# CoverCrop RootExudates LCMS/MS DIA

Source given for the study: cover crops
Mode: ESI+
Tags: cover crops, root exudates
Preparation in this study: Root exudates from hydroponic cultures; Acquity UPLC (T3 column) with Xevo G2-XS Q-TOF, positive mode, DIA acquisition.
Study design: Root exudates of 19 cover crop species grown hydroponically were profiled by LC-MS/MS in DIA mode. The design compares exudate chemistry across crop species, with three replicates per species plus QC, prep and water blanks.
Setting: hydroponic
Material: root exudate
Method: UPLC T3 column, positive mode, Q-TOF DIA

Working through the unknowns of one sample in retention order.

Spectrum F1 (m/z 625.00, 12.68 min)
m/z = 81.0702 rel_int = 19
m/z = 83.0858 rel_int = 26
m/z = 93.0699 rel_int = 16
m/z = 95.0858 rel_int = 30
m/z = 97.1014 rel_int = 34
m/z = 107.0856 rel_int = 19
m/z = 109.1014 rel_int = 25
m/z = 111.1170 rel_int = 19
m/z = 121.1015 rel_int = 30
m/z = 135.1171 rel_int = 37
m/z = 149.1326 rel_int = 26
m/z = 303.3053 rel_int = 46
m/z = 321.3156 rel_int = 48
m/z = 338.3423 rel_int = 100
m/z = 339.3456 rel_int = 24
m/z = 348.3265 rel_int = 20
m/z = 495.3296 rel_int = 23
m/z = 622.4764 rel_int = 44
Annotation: Likely siloxane background ion. A better scan would help confirm this. Confidence 0.93.

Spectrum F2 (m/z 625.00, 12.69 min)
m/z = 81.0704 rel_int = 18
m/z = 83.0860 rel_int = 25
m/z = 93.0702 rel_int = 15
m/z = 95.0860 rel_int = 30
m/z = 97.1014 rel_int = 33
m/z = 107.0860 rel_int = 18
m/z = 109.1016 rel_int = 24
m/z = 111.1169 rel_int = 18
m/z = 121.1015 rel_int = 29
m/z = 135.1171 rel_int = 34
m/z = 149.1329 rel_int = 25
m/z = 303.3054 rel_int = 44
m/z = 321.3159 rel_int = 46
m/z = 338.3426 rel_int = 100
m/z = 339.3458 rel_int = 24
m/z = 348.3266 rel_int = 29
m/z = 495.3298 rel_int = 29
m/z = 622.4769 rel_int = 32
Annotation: Likely siloxane background ion. A better scan would help confirm this. Confidence 0.93.

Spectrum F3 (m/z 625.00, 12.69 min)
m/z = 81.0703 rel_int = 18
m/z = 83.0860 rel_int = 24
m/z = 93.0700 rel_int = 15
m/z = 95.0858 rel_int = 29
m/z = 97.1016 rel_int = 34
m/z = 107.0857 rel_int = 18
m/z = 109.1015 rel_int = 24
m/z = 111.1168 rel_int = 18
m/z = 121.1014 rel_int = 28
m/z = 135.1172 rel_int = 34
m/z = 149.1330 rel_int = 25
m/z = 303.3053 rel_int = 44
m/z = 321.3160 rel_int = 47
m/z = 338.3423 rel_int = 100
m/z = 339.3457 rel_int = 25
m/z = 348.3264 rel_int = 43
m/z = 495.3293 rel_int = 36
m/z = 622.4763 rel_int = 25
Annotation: Likely siloxane background ion. A better scan would help confirm this. Confidence 0.93.

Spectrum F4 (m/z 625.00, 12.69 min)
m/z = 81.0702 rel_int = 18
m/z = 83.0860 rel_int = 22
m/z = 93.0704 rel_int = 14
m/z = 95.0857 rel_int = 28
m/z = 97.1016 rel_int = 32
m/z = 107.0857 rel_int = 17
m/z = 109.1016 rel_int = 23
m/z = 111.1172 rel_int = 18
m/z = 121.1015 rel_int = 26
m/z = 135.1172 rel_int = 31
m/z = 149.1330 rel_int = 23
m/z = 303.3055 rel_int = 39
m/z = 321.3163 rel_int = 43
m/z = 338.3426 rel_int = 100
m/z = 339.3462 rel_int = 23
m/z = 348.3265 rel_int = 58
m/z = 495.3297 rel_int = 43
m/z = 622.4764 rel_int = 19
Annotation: Likely siloxane background ion. A better scan would help confirm this. Confidence 0.93.

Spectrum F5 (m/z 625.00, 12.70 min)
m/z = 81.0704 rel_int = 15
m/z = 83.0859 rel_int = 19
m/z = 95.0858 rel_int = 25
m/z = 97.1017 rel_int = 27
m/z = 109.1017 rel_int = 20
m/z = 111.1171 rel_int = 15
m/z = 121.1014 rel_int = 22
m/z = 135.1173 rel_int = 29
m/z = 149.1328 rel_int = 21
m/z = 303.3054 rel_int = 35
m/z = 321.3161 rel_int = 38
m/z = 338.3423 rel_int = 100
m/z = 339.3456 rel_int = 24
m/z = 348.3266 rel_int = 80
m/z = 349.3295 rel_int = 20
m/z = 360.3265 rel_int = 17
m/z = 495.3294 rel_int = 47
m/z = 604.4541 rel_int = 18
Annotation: Likely siloxane background ion. A better scan would help confirm this. Confidence 0.93.

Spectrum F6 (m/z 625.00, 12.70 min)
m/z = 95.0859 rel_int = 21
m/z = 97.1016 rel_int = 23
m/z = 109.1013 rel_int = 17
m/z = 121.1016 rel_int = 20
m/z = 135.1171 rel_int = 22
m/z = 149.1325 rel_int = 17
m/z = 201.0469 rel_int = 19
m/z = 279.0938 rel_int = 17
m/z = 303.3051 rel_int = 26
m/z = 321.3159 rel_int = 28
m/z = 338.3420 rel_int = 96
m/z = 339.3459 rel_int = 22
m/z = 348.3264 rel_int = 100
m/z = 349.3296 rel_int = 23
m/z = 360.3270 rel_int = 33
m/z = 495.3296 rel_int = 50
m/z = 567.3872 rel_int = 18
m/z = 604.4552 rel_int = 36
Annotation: Likely siloxane background ion. A better scan would help confirm this. Confidence 0.93.

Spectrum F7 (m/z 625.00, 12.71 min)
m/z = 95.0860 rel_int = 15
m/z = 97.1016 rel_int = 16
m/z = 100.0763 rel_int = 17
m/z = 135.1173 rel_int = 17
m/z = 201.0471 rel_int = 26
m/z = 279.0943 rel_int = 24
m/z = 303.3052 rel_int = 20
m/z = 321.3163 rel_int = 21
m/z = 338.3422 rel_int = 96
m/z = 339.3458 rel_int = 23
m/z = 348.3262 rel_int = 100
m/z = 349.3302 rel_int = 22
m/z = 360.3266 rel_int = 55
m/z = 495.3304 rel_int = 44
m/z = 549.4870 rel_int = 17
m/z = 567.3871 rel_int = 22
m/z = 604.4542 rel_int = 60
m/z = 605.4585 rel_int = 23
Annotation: Likely siloxane background ion. A better scan would help confirm this. Confidence 0.93.

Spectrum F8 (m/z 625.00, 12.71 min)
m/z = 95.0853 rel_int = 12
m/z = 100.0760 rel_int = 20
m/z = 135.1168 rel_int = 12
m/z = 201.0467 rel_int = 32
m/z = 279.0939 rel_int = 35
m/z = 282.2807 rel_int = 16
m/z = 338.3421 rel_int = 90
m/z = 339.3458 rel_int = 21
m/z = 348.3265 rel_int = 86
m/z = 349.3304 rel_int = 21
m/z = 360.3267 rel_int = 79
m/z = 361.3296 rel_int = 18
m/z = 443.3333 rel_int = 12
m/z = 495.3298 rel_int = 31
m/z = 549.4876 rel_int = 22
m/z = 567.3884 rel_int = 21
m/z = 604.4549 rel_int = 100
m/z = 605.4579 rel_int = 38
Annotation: Likely siloxane background ion. A better scan would help confirm this. Confidence 0.93.

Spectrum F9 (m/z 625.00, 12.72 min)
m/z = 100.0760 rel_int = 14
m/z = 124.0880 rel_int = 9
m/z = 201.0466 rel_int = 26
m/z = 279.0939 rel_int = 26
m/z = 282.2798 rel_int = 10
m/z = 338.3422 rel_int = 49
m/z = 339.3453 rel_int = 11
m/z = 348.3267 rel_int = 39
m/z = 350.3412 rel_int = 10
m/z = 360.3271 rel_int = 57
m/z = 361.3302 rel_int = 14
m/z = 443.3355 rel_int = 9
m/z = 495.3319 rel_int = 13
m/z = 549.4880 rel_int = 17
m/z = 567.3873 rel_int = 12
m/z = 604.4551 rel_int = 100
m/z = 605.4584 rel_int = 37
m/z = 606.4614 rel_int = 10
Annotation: Likely siloxane background ion. A better scan would help confirm this. Confidence 0.93.

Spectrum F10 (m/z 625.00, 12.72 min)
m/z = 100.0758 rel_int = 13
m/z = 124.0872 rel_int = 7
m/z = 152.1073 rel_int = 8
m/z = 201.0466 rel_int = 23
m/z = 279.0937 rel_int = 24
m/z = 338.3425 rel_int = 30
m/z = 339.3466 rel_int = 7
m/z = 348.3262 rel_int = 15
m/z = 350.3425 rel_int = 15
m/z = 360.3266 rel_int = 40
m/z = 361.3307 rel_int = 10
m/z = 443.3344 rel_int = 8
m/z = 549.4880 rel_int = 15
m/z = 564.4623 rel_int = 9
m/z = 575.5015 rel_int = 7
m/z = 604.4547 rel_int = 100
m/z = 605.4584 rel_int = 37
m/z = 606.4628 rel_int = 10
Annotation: Likely siloxane background ion. A better scan would help confirm this. Confidence 0.93.

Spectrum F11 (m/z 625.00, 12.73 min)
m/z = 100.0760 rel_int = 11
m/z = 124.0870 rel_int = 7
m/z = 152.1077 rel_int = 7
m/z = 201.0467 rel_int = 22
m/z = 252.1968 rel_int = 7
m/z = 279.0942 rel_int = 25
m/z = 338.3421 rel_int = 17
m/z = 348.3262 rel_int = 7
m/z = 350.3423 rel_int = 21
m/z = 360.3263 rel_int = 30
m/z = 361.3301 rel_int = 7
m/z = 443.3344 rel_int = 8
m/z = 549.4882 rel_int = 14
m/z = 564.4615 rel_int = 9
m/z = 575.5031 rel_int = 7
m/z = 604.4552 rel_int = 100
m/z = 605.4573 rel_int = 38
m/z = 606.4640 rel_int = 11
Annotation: Likely siloxane background ion. A better scan would help confirm this. Confidence 0.93.

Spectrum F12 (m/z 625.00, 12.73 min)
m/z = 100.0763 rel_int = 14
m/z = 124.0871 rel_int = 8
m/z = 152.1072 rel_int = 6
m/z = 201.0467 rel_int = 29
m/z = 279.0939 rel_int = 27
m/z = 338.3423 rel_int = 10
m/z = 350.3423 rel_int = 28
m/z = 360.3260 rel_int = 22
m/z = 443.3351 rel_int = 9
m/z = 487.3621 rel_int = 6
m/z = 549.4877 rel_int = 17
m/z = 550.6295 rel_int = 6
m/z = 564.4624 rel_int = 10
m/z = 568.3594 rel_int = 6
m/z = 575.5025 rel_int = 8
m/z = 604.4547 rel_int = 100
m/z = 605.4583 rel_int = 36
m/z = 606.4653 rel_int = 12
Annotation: Likely siloxane background ion. A better scan would help confirm this. Confidence 0.93.

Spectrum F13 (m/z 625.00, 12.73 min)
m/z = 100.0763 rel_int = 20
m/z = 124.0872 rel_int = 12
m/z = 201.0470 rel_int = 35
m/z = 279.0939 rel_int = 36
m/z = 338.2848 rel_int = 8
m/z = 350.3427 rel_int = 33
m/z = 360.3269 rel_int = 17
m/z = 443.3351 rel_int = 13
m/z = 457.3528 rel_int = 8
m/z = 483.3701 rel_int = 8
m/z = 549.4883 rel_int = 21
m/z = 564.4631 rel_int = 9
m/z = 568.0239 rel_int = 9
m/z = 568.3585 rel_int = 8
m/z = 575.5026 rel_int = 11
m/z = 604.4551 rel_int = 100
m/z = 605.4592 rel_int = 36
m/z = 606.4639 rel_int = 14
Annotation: Likely siloxane background ion. A better scan would help confirm this. Confidence 0.93.

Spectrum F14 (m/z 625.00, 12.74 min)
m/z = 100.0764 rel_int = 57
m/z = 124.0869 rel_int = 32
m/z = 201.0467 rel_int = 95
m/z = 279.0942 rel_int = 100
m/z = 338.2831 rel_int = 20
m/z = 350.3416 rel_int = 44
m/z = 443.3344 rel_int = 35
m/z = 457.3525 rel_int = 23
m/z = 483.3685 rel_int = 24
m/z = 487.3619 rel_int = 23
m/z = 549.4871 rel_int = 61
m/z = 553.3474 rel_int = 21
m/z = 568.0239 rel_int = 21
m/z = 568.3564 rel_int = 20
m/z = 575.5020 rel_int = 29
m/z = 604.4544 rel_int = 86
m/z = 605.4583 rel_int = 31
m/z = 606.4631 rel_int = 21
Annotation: Likely siloxane background ion. A better scan would help confirm this. Confidence 0.93.

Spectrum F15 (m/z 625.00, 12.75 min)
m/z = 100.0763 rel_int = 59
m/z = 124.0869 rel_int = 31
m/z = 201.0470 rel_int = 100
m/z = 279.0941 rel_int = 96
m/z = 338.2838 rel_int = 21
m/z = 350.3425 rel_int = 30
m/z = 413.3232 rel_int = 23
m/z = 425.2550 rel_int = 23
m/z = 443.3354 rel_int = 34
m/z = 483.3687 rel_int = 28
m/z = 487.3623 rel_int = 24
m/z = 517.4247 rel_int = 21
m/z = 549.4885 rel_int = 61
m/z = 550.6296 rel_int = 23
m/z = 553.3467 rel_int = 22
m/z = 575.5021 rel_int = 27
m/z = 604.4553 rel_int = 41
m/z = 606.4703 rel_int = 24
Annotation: Likely siloxane background ion. A better scan would help confirm this. Confidence 0.93.

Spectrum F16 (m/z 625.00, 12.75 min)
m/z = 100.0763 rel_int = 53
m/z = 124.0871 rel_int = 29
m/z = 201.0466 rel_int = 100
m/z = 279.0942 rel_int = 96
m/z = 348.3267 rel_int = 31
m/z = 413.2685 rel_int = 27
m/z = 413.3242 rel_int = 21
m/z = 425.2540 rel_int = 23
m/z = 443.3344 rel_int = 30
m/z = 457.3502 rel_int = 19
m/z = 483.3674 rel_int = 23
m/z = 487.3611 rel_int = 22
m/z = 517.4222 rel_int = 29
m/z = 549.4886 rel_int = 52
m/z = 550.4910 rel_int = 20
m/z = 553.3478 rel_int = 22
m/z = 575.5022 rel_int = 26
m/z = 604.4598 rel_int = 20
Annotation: Likely siloxane background ion. A better scan would help confirm this. Confidence 0.93.

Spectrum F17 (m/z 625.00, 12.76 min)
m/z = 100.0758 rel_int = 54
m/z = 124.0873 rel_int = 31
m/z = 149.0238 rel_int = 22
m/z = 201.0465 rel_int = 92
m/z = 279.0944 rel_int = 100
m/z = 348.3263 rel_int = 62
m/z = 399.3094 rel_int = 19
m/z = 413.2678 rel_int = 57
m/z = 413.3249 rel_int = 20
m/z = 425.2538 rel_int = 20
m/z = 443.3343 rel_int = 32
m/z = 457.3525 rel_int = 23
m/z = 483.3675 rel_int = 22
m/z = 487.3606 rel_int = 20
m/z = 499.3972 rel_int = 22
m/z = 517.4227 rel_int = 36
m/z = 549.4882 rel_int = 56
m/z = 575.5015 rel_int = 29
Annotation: Likely siloxane background ion. A better scan would help confirm this. Confidence 0.93.

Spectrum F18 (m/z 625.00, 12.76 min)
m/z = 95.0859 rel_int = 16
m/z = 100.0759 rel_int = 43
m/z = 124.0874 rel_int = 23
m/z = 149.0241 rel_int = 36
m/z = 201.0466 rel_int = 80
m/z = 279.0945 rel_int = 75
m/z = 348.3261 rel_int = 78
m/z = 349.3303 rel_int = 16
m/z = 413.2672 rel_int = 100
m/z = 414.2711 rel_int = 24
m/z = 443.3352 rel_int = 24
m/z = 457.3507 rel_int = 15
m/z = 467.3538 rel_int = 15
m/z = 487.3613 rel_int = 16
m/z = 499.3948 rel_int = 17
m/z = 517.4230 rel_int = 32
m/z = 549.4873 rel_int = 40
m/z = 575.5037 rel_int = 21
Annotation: Likely siloxane background ion. A better scan would help confirm this. Confidence 0.93.

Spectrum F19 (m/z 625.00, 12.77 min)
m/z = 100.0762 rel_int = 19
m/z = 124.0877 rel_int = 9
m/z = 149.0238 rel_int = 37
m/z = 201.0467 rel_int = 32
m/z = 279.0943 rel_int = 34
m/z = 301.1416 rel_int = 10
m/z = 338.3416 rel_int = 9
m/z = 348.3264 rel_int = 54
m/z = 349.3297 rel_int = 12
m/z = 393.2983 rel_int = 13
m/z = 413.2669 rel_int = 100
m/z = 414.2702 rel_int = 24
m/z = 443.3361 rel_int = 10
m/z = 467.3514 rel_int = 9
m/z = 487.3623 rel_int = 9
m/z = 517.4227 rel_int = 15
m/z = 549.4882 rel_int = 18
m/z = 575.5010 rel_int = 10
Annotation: Likely siloxane background ion. A better scan would help confirm this. Confidence 0.93.

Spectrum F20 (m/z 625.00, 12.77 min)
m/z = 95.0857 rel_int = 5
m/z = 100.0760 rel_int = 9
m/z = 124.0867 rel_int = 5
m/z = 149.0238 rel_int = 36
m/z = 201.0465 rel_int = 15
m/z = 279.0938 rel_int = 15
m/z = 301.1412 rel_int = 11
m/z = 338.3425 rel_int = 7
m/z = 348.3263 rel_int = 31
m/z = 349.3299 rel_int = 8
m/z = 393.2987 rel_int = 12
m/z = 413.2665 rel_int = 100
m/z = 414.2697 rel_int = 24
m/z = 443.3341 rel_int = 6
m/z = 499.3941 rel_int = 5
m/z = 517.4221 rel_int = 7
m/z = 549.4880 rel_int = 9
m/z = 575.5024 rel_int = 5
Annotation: Likely siloxane background ion. A better scan would help confirm this. Confidence 0.93.

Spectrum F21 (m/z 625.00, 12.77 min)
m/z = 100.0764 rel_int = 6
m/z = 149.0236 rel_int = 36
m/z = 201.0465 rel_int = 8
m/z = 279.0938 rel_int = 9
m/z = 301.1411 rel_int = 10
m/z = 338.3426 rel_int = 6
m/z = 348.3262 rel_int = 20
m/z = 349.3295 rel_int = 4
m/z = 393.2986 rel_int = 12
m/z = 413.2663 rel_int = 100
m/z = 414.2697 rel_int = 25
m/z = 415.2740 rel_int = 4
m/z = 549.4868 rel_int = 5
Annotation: Likely siloxane background ion. A better scan would help confirm this. Confidence 0.93.

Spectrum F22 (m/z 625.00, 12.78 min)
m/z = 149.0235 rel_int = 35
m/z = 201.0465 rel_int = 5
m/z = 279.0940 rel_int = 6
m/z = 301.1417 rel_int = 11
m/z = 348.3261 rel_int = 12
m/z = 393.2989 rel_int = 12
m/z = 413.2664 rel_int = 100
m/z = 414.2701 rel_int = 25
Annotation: Likely siloxane background ion. A better scan would help confirm this. Confidence 0.93.

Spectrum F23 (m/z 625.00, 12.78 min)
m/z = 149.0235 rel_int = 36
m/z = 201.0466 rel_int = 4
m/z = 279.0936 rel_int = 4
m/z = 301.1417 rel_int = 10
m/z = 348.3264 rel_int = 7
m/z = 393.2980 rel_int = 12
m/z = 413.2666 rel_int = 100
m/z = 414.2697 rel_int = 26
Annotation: Likely siloxane background ion. A better scan would help confirm this. Confidence 0.93.

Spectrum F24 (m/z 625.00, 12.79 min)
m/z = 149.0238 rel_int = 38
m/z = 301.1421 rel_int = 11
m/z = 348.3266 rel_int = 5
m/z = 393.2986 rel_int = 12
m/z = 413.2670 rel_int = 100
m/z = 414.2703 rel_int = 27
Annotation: Likely siloxane background ion. A better scan would help confirm this. Confidence 0.93.

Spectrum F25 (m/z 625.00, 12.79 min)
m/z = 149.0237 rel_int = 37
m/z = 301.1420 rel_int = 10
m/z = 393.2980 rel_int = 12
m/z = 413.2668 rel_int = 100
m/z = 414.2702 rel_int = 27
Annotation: Likely siloxane background ion. A better scan would help confirm this. Confidence 0.93.
